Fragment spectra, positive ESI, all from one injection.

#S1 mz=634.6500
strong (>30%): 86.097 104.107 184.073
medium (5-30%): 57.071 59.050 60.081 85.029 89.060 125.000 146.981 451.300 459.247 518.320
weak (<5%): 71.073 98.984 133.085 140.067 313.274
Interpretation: Fragments with one fitting formula: 104.107 C5H14NO+, 89.060 C4H9O2+, 86.097 C5H12N+, 85.029 C4H5O2+, 60.081 C3H10N+, 59.050 C3H7O+, 57.071 C4H9+. Commonly read as 104.107 (choline), though other structures fit. Formula: undetermined. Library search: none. Elutes at 6.6 min.

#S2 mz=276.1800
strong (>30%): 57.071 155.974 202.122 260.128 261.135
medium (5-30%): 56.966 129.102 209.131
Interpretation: Best ion formula, uncertain: C13H26NO5+. This scan alone may not settle the call. Elutes at 6.6 min.

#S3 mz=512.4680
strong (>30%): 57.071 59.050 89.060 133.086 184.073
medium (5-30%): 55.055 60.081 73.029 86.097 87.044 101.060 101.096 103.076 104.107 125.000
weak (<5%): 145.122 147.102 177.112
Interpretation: Fragments with one fitting formula: 104.107 C5H14NO+, 89.060 C4H9O2+, 87.044 C4H7O2+, 86.097 C5H12N+, 73.029 C3H5O2+, 60.081 C3H10N+, 59.050 C3H7O+, 57.071 C4H9+, 55.055 C4H7+. Commonly read as 89.060 (polyethylene glycol unit), though other structures fit. Formula: undetermined. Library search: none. Elutes at 6.7 min.

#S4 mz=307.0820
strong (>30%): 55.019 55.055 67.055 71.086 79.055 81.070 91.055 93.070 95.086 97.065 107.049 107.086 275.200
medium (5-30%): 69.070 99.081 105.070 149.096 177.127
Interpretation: Fragments with one fitting formula: 107.086 C8H11+, 105.070 C8H9+, 95.086 C7H11+, 93.070 C7H9+, 91.055 C7H7+, 81.070 C6H9+, 79.055 C6H7+, 71.086 C5H11+, 69.070 C5H9+, 67.055 C5H7+, 55.055 C4H7+, 55.019 C3H3O+. Commonly read as 91.055 (benzyl or tropylium), though other structures fit. Formula: undetermined. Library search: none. Elutes at 6.6 min.

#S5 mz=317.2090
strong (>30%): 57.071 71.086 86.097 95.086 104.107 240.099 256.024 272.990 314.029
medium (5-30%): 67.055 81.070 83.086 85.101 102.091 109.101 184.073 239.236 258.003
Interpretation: Fragments with one fitting formula: 109.101 C8H13+, 104.107 C5H14NO+, 95.086 C7H11+, 86.097 C5H12N+, 85.101 C6H13+, 83.086 C6H11+, 81.070 C6H9+, 71.086 C5H11+, 67.055 C5H7+, 57.071 C4H9+. Commonly read as 104.107 (choline), though other structures fit. Formula: undetermined. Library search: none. Elutes at 6.6 min.

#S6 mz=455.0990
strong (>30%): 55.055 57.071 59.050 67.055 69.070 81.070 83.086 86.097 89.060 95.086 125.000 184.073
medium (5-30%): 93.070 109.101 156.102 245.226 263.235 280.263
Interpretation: Fragments with one fitting formula: 109.101 C8H13+, 95.086 C7H11+, 93.070 C7H9+, 89.060 C4H9O2+, 86.097 C5H12N+, 83.086 C6H11+, 81.070 C6H9+, 69.070 C5H9+, 67.055 C5H7+, 59.050 C3H7O+, 57.071 C4H9+, 55.055 C4H7+. Commonly read as 89.060 (polyethylene glycol unit), though other structures fit. Formula: undetermined. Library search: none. Elutes at 6.7 min.

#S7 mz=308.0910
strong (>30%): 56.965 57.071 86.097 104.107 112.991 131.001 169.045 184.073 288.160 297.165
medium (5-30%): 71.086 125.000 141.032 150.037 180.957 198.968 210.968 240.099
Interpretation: Fragments with one fitting formula: 104.107 C5H14NO+, 86.097 C5H12N+, 71.086 C5H11+, 57.071 C4H9+. Commonly read as 104.107 (choline), though other structures fit. Formula: undetermined. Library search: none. Elutes at 6.6 min.

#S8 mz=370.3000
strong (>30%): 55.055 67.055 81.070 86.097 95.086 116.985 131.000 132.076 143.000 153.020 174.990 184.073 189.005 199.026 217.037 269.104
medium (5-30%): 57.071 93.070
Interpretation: Fragments with one fitting formula: 95.086 C7H11+, 93.070 C7H9+, 86.097 C5H12N+, 81.070 C6H9+, 67.055 C5H7+, 57.071 C4H9+, 55.055 C4H7+. Formula: undetermined. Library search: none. Elutes at 6.6 min.

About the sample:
Source: Papio
Instrument: Q Exactive
Preparation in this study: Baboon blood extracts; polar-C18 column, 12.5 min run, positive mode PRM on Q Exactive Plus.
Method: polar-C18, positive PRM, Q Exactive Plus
Material: blood
Project: Massive UTEP BB Pos PRM 04192019
